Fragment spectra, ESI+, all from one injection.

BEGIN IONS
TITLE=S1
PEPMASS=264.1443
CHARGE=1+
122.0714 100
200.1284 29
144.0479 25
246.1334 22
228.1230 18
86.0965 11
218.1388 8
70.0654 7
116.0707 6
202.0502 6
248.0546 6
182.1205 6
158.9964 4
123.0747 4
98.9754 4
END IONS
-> Best ion formula, uncertain: C11H23N2O3S+. What was isolated is the M+1 isotope of that ion. tR 46 s.

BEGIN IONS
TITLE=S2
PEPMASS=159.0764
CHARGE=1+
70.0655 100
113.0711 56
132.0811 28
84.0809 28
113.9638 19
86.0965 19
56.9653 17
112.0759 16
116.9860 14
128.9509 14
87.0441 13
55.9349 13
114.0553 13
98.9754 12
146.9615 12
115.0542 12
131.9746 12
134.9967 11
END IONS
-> C6H11N2O3+; most likely C6H10N2O3 as [M+H]+. No structure assigned. Class: Carboxylic acids and derivatives. Confidence 0.79. tR 32 s.
Peak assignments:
  114.0553 C5H8NO2+
  113.0711 C5H9N2O+
  87.0441 C4H7O2+
  84.0809 C5H10N+
  70.0655 C4H8N+

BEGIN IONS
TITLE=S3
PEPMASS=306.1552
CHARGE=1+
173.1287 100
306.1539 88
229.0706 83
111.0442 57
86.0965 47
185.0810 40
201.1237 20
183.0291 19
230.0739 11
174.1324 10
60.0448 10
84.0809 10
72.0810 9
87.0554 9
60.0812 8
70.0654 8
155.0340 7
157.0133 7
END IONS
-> Best ion formula, uncertain: C13H24NO7+. This scan alone may not settle the call. Confidence 0.77. tR 31 s.
Peak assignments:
  306.1539 C13H24NO7+ precursor
  229.0706 C10H13O6+
  185.0810 C9H13O4+
  157.0133 C6H5O5+
  155.0340 C7H7O4+
  111.0442 C6H7O2+
  86.0965 C5H12N+
  84.0809 C5H10N+
  72.0810 C4H10N+
  70.0654 C4H8N+
  60.0812 C3H10N+
  60.0448 C2H6NO+

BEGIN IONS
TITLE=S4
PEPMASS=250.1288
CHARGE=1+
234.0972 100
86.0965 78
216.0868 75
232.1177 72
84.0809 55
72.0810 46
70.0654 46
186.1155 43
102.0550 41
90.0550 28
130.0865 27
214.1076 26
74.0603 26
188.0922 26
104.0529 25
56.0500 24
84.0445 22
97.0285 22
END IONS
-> C10H20NO6+; most likely C10H19NO6 as [M+H]+. No structure assigned. Confidence 0.89. tR 48 s.
Peak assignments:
  234.0972 C9H16NO6+
  232.1177 C10H18NO5+
  216.0868 C9H14NO5+
  214.1076 C10H16NO4+
  188.0922 C8H14NO4+
  130.0865 C6H12NO2+
  102.0550 C4H8NO2+
  97.0285 C5H5O2+
  90.0550 C3H8NO2+
  86.0965 C5H12N+
  84.0809 C5H10N+
  84.0445 C4H6NO+
  74.0603 C3H8NO+
  72.0810 C4H10N+
  70.0654 C4H8N+
  56.0500 C3H6N+
Ranked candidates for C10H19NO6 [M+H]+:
  CC(C)C(NCC(=O)C(O)C(O)CO)C(=O)O, p=8%
  Conagenin, CC(O)C(C)C(O)C(=O)NC(C)(CO)C(=O)O, p=5%
  other, p=87%

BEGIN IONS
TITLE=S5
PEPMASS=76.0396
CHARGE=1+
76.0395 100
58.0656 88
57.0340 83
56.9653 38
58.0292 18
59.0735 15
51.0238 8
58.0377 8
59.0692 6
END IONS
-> Ion formula C2H6NO2+; adduct and structure open. Some main peaks are unassigned, so the spectrum may be mixed. tR 39 s.

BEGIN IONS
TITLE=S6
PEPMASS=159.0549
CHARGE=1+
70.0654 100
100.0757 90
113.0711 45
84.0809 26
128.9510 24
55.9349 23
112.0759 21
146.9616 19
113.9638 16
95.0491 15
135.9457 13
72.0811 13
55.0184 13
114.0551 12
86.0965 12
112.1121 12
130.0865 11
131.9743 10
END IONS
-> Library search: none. No confident formula. By mass alone: 84.0809 C5H10N+, 55.0184 C3H3O+. Often a marker: 84.0809 (lysine or pipecolate immonium); isomers are possible. tR 38 s.

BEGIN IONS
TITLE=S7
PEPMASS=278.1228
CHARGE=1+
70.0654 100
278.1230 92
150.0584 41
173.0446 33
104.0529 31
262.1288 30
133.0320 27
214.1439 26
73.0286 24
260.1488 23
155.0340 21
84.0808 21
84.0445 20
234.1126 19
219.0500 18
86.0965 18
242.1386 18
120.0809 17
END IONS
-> Best ion formula, uncertain: C11H20NO7+. This scan alone may not settle the call. Confidence 0.82. tR 36 s.
Peak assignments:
  278.1230 C11H20NO7+ precursor
  219.0500 C8H11O7+
  173.0446 C7H9O5+
  120.0809 C8H10N+
  86.0965 C5H12N+
  84.0808 C5H10N+
  84.0445 C4H6NO+
  73.0286 C3H5O2+
  70.0654 C4H8N+
Ranked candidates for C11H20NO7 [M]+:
  C[N+](C)(C)CCOC(=O)CC(O)(CC(=O)O)C(=O)O, p=21%
  C[N+](C)(C)CCOC(=O)C(O)(CC(=O)O)CC(=O)O, p=8%
  C[N+](C)(C)CCOC(=O)CC(C(=O)O)C(O)C(=O)O, p=8%
  C[N+](C)(C)CCOC(=O)C(O)C(CC(=O)O)C(=O)O, p=5%
  other, p=58%

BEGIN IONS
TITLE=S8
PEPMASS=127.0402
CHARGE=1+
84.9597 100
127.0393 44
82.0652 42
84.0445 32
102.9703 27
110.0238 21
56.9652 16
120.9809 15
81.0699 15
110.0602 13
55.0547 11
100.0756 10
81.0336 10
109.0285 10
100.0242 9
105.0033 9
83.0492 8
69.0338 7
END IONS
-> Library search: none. No confident formula. Mass differences fit CH2O2 to 81.0336. By mass alone: 55.0547 C4H7+. tR 53 s.

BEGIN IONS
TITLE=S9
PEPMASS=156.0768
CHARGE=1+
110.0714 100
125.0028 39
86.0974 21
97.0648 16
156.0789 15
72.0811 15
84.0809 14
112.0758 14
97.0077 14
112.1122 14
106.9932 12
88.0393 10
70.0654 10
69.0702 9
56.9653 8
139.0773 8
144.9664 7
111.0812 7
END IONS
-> Likely histidine, NC(Cc1c[nH]cn1)C(=O)O (C6H9N3O2, [M+H]+). Confidence 0.75. tR 51 s.
Peak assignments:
  110.0714 C5H8N3+ histidine immonium
  88.0393 C3H6NO2+
  84.0809 C5H10N+
  72.0811 C4H10N+
  70.0654 C4H8N+
  69.0702 C5H9+
Ranked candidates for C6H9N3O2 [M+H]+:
  histidine, NC(Cc1c[nH]cn1)C(=O)O, p=75%
  other, p=25%

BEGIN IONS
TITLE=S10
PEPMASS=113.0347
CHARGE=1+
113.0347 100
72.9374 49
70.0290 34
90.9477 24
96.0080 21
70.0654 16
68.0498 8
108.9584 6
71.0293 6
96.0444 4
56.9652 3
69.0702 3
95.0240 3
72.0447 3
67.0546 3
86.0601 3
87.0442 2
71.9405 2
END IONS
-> Likely Uracil, O=c1cc[nH]c(=O)[nH]1 (C4H4N2O2, [M+H]+). tR 46 s.

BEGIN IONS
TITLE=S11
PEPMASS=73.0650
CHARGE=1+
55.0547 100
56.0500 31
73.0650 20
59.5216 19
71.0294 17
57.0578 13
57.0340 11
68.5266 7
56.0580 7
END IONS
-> C4H9O+; most likely C4H8O as [M+H]+. No structure assigned. Confidence 0.99. tR 54 s.
Peak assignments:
  73.0650 C4H9O+ precursor
  57.0340 C3H5O+
  55.0547 C4H7+
Ranked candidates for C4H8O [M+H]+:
  2-methylpropanal, CC(C)C=O, p=39%
  Butanone, CCC(C)=O, p=11%
  other, p=50%

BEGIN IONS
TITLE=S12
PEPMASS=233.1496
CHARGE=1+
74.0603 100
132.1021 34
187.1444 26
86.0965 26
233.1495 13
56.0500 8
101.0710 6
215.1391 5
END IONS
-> C10H21N2O4+; most likely C10H20N2O4 as [M+H]+. No structure assigned. Confidence 0.98. tR 38 s.
Peak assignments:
  233.1495 C10H21N2O4+ precursor
  215.1391 C10H19N2O3+
  187.1444 C9H19N2O2+
  132.1021 C6H14NO2+
  101.0710 C4H9N2O+
  86.0965 C5H12N+
  74.0603 C3H8NO+
  56.0500 C3H6N+
Ranked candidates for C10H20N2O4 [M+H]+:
  Threonylleucine, CC(C)CC(NC(=O)C(N)C(C)O)C(=O)O, p=30%
  Thr-Ile, CCC(C)C(NC(=O)C(N)C(C)O)C(=O)O, p=10%
  other, p=60%

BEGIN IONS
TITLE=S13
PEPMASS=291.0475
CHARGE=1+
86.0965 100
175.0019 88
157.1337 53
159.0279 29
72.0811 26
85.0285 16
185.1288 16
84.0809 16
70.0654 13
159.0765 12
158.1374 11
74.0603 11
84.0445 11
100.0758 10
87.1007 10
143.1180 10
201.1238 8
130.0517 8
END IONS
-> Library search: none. No confident formula. By mass alone: 86.0965 C5H12N+, 85.0285 C4H5O2+, 84.0809 C5H10N+, 84.0445 C4H6NO+, 74.0603 C3H8NO+, 72.0811 C4H10N+, 70.0654 C4H8N+. Often a marker: 86.0965 (leucine or isoleucine immonium), 84.0809 (lysine or pipecolate immonium); isomers are possible. tR 31 s.

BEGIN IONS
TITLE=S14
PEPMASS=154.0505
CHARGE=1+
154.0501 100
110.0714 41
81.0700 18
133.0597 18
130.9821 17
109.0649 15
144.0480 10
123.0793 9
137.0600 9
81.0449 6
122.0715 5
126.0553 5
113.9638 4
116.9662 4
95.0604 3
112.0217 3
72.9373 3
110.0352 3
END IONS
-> Best ion formula, uncertain: C7H8NO3+. The call may need more than this one scan. Some main peaks are unassigned, so the spectrum may be mixed. tR 40 s.

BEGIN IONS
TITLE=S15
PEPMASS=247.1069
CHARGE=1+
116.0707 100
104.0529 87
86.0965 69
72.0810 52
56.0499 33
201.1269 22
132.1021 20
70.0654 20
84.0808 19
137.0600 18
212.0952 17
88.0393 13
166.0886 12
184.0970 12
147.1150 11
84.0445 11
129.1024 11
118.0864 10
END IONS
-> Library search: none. No confident formula. By mass alone: 118.0864 C5H12NO2+, 116.0707 C5H10NO2+, 88.0393 C3H6NO2+, 86.0965 C5H12N+, 84.0808 C5H10N+, 84.0445 C4H6NO+, 72.0810 C4H10N+, 70.0654 C4H8N+, 56.0499 C3H6N+. Often a marker: 86.0965 (leucine or isoleucine immonium), 84.0808 (lysine or pipecolate immonium), 70.0654 (proline immonium); isomers are possible. tR 44 s.

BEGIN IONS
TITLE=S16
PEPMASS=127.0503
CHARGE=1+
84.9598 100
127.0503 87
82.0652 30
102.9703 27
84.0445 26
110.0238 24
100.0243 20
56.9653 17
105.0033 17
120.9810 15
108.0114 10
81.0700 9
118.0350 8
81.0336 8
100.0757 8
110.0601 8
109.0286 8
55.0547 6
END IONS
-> C5H7N2O2+; most likely C5H6N2O2 as [M+H]+. No structure assigned. Some main peaks are unassigned, so the spectrum may be mixed. tR 45 s.

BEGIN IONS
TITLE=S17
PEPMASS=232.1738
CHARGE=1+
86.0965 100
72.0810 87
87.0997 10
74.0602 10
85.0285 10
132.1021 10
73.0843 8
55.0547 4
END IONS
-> C11H23N2O3+; most likely C11H22N2O3 as [M+H]+. No structure assigned. What was isolated is the M+1 isotope of that ion. Confidence 0.93. tR 54 s.

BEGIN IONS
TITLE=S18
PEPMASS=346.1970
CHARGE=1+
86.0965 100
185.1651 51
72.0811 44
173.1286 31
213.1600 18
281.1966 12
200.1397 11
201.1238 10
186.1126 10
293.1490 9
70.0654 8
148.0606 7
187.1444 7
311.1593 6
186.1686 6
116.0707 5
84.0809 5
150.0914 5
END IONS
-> C15H28N3O6+; most likely C15H27N3O6 as [M+H]+. No structure assigned. Confidence 0.95. tR 38 s.
Peak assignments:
  311.1593 C15H23N2O5+
  293.1490 C15H21N2O4+
  213.1600 C11H21N2O2+
  201.1238 C9H17N2O3+
  200.1397 C9H18N3O2+
  187.1444 C9H19N2O2+
  186.1126 C9H16NO3+
  185.1651 C10H21N2O+
  173.1286 C8H17N2O2+
  150.0914 C9H12NO+
  148.0606 C5H10NO4+
  116.0707 C5H10NO2+
  86.0965 C5H12N+
  84.0809 C5H10N+
  72.0811 C4H10N+
  70.0654 C4H8N+
Ranked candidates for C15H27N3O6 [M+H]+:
  Val-Leu-Asp, CC(C)CC(NC(=O)C(N)C(C)C)C(=O)NC(CC(=O)O)C(=O)O, p=11%
  Val-Ile-Asp, CCC(C)C(NC(=O)C(N)C(C)C)C(=O)NC(CC(=O)O)C(=O)O, p=5%
  Leu-Val-Asp, CC(C)CC(N)C(=O)NC(C(=O)NC(CC(=O)O)C(=O)O)C(C)C, p=3%
  other, p=81%

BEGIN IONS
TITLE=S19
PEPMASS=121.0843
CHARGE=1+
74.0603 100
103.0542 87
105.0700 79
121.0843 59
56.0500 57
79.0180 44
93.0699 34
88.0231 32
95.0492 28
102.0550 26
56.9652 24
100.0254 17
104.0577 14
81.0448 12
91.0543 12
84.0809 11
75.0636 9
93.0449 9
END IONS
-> Best ion formula, uncertain: C8H10N+. What was isolated is the M+1 isotope of that ion. tR 47 s.

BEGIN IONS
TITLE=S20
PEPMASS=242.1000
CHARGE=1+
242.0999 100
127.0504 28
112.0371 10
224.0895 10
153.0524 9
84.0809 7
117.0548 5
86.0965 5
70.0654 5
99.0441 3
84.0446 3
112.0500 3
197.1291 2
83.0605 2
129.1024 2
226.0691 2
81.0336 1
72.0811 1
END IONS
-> Ion formula C9H17NNaO5+; adduct and structure open. Confidence 0.90. tR 36 s.
Peak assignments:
  242.0999 C9H17NNaO5+ precursor
  226.0691 C8H13NNaO5+
  224.0895 C9H15NNaO4+
  153.0524 C6H10NaO3+
  117.0548 C5H9O3+
  112.0371 C3H7NNaO2+
  99.0441 C5H7O2+
  86.0965 C5H12N+
  84.0809 C5H10N+
  84.0446 C4H6NO+
  81.0336 C5H5O+
  72.0811 C4H10N+
  70.0654 C4H8N+

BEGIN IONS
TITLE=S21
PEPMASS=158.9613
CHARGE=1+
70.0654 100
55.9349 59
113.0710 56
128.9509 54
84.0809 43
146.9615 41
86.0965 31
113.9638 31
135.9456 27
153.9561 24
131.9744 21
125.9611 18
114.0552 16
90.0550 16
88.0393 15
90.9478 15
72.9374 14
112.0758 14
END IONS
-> Reads as iron adduct ion (FeC3H5NO3+). Confidence 0.97. tR 45 s.

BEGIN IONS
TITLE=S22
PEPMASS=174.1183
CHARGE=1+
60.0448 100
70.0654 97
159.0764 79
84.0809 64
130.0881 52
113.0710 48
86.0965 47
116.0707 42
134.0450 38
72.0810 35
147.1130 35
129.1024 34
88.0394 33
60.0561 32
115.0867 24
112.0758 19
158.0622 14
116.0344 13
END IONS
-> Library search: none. No confident formula. tR 51 s.

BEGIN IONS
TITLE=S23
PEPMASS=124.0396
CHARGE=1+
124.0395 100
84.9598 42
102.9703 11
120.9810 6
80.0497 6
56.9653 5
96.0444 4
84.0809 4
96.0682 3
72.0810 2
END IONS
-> Best ion formula, uncertain: C6H6NO2+. This scan alone may not settle the call. tR 36 s.

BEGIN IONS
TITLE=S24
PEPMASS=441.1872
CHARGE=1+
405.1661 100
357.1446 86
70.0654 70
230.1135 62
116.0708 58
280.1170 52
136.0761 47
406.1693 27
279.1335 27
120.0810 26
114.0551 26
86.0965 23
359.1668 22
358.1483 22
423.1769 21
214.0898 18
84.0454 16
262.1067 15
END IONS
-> Best ion formula, uncertain: C20H29N2O9+. Confidence 0.52. tR 40 s.
Peak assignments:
  423.1769 C20H27N2O8+
  405.1661 C20H25N2O7+
  357.1446 C19H21N2O5+
  280.1170 C14H18NO5+
  279.1335 C14H19N2O4+
  262.1067 C14H16NO4+
  136.0761 C8H10NO+
  120.0810 C8H10N+
  116.0708 C5H10NO2+
  114.0551 C5H8NO2+
  86.0965 C5H12N+
  84.0454 C4H6NO+
  70.0654 C4H8N+
Ranked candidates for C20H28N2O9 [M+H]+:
  O=C(CNC(Cc1ccc(O)cc1)C(=O)N1CCCC1C(=O)O)C(O)C(O)C(O)CO (in silico), p=8%
  NC(Cc1ccc(O)cc1)C(=O)N1CCCC1C(=O)OCC1OC(O)C(O)C(O)C1O, p=5%
  O=C(O)C1CCCN1C(=O)C(Cc1ccc(O)cc1)NCC1(O)OC(CO)C(O)C1O (in silico), p=3%
  other, p=84%

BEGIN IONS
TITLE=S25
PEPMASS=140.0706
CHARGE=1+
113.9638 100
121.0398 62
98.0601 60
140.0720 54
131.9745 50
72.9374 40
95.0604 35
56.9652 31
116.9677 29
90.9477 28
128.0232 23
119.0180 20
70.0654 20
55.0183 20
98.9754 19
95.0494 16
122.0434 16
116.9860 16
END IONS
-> Ion formula C7H10NO2+; adduct and structure open. Some main peaks are unassigned, so the spectrum may be mixed. tR 40 s.

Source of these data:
Organism or sample type: Mus musculus
Acquired on: Q-Exactive
Preparation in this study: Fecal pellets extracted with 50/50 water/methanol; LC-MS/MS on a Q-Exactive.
Cage: 4
Genotype: LDLR knockout
Material: feces
Treatment: room air control
Extract: 50/50 water/methanol
Setting: On counter
Time: collection 17
Latitude and longitude as deposited: 32.84 N, 117.26 W
Medium: high-fat diet
Dose: 8 weeks
Dataset: Mouse Fecal Metabolites
